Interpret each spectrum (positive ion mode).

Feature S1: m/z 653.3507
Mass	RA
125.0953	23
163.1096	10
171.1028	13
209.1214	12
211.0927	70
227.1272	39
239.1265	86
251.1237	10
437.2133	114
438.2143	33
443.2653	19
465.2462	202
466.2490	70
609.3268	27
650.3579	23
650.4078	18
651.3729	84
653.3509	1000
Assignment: Ion formula probably C32H54NaO12+. It comes off at 7.2 min.

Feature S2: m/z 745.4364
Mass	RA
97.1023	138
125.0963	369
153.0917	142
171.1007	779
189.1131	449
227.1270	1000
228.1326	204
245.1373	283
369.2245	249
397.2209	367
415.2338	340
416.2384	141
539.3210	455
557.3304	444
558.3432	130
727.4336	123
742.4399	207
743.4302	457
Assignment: Ion formula probably C38H65O14+. It comes off at 7.2 min.
Peak formulas, by exact mass: 557.3304: C29H49O10+ | 539.3210: C29H47O9+ | 415.2338: C21H35O8+ | 397.2209: C21H33O7+ | 245.1373: C12H21O5+ | 227.1270: C12H19O4+ | 171.1007: C9H15O3+ | 153.0917: C9H13O2+ | 125.0963: C8H13O+

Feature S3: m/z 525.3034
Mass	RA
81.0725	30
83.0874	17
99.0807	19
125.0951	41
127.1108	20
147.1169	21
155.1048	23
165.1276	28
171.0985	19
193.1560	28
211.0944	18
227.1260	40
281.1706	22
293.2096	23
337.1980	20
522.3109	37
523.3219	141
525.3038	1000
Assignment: Ion formula probably C26H46NaO9+. It comes off at 7.3 min.
Peak formulas, by exact mass: 525.3038: precursor | 337.1980: C17H30NaO5+ | 293.2096: C16H30NaO3+ | 227.1260: C10H20NaO4+ | 211.0944: C9H16NaO4+ | 193.1560: C11H22NaO+ | 171.0985: C7H16NaO3+ | 165.1276: C11H17O+ | 155.1048: C7H16NaO2+ | 147.1169: C11H15+ | 127.1108: C8H15O+ | 125.0951: C8H13O+ | 99.0807: C6H11O+

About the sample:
Sample origin: Homo sapiens
Acquired on: maXis
Preparation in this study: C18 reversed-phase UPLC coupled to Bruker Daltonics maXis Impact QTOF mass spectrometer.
Study design: Human fecal samples analysed by untargeted LC-MS metabolomics.
Sample: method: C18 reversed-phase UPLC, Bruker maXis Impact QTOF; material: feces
Project: ONR - Human- QTOF
